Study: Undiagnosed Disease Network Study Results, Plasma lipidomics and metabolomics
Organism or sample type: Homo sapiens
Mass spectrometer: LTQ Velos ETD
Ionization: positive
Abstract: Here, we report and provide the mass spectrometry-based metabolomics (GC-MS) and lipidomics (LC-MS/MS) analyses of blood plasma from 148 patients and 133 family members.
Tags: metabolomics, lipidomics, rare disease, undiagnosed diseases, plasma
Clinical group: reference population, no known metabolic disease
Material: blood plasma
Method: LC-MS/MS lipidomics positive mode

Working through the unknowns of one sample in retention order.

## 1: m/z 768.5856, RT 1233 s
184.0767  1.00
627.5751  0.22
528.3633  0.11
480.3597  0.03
Tentative composition C44H83NO7P+.

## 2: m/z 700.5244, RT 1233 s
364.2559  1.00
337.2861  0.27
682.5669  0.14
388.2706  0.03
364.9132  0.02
Tentative composition C39H75NO7P+. This scan alone may not settle the call.

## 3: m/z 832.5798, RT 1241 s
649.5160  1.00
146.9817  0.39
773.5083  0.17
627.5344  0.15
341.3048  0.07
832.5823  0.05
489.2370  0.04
Neutral losses: C3H9N to 773.5083. Tentatively the lipid PC 38:4 (C46H84NO8P, [M+Na]+).

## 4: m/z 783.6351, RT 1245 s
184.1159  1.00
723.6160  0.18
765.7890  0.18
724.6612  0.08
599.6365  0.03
Neutral losses: C2H4O2 to 723.6160. Tentative composition C45H88N2O6P+. Much of the strong signal is not assigned to this ion.

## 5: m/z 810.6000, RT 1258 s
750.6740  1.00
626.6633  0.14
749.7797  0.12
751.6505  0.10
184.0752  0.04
The ion is C46H85NO8P+. Much of the strong signal is not assigned to this ion.

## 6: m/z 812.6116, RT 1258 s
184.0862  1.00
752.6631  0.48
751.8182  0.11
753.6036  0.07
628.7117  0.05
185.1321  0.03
The ion is C46H87NO8P+. This scan alone may not settle the call.

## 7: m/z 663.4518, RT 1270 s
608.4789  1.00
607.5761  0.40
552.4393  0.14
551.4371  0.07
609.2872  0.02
The ion is C42H64O4P+. This scan alone may not settle the call.

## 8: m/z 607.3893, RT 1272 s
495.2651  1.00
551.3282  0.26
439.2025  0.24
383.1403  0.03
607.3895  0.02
Neutral losses: C4H8 to 551.3282. Likely formula C38H55O4P ([M+H]+, ion C38H56O4P+). Likely class: Organic phosphoric acids and derivatives.
Possible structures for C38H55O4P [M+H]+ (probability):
- CC(C)(C)c1ccc(OP(=O)(Oc2ccc(C(C)(C)C)cc2C(C)(C)C)Oc2ccc(C(C)(C)C)cc2C(C)(C)C)cc1 (in silico) 16%
- (2-tert-butylphenyl) bis(2,4-ditert-butylphenyl) phosphate, CC(C)(C)c1ccc(OP(=O)(Oc2ccccc2C(C)(C)C)Oc2ccc(C(C)(C)C)cc2C(C)(C)C)c(C(C)(C)C)c1 4%
- other 80%

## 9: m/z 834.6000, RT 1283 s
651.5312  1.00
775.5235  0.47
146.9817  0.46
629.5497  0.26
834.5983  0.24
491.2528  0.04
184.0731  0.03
Tentative composition C46H86NNaO8P+. Likely class: Glycerophospholipids.

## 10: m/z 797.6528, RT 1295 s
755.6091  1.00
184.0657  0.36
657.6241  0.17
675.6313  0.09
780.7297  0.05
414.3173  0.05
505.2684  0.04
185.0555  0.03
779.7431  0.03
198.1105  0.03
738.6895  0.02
Tentative composition C46H90N2O6P+. This scan alone may not settle the call.

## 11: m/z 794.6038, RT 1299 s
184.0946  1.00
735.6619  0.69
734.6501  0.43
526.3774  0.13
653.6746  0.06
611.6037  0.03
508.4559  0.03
Tentative composition C46H85NO7P+.

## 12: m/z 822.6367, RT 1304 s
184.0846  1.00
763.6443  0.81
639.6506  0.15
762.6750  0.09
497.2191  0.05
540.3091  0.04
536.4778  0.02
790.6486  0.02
Likely formula C48H88NO7P ([M+H]+, ion C48H89NO7P+). This scan alone may not settle the call.

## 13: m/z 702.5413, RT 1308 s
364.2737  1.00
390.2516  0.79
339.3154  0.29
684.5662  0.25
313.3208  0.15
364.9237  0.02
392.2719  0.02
Tentative composition C39H77NO7P+.

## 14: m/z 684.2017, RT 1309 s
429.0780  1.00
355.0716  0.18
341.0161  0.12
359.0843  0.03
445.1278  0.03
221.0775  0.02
Reads as siloxane background ion. This scan alone may not settle the call.

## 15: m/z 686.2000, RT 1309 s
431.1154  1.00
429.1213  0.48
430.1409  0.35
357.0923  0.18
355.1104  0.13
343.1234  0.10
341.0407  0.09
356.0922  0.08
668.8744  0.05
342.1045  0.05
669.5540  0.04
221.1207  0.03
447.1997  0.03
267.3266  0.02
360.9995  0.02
Reads as siloxane background ion. This scan alone may not settle the call.

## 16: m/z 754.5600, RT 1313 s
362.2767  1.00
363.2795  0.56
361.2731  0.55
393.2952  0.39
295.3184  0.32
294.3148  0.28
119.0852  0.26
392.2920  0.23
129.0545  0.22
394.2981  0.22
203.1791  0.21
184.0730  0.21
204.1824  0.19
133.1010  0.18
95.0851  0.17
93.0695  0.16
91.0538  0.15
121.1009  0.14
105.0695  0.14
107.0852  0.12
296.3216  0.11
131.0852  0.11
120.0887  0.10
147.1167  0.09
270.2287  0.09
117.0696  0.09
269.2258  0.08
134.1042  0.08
Fragments with one fitting formula: 133.1010 C10H13+, 129.0545 C6H9O3+, 119.0852 C9H11+, 95.0851 C7H11+, 93.0695 C7H9+.

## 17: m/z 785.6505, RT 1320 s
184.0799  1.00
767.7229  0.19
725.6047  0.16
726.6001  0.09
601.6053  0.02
Tentative composition C45H90N2O6P+. This scan alone may not settle the call.

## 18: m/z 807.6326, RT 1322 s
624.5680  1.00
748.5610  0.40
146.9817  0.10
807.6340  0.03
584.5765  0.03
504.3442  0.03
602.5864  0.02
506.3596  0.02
Neutral losses: C3H9N to 748.5610. Tentatively the lipid SM 40:2;O2 (C45H89N2O6P, [M+Na]+).

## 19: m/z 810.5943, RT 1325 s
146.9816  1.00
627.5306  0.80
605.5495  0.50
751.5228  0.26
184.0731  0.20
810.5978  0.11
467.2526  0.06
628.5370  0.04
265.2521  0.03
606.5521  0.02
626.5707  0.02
Neutral losses: C3H9N to 751.5228. Tentative composition C44H86NNaO8P+. This scan alone may not settle the call.
